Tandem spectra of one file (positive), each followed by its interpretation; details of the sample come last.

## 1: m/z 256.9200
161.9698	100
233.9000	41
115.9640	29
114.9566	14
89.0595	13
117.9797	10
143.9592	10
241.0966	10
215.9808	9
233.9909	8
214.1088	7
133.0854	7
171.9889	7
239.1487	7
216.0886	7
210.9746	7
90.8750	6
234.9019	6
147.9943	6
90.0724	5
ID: Reads as inorganic or metal-containing ion. It comes off at 6.7 min.

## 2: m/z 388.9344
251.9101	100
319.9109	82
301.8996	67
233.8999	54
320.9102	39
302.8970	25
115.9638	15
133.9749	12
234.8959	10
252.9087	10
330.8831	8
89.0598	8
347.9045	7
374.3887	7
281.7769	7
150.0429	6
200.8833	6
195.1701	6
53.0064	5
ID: Reads as inorganic or metal-containing ion. It comes off at 6.9 min.

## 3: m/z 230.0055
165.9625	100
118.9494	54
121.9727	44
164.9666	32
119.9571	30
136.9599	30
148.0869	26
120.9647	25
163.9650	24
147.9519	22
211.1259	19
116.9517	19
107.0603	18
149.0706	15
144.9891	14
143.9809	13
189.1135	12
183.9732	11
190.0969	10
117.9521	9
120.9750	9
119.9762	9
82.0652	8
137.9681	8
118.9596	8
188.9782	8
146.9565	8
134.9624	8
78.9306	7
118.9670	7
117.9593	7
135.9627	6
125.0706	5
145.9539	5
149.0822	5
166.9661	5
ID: Reads as inorganic or metal-containing ion. It comes off at 7.1 min.

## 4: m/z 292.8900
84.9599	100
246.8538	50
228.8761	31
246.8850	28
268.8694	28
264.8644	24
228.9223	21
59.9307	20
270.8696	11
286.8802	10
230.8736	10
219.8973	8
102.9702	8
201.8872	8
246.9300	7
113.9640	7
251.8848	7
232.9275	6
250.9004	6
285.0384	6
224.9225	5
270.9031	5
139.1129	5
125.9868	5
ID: Reads as inorganic or metal-containing ion. It comes off at 7.8 min.

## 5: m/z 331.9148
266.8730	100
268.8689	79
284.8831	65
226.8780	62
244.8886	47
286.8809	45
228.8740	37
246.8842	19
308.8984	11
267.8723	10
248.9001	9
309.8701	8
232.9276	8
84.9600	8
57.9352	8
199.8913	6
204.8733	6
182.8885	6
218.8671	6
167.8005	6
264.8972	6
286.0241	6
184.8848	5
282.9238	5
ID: Reads as inorganic or metal-containing ion. It comes off at 7.9 min.

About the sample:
Instrument: Q Exactive
Run details: run type: blank
Dataset: ONR MouseStudy
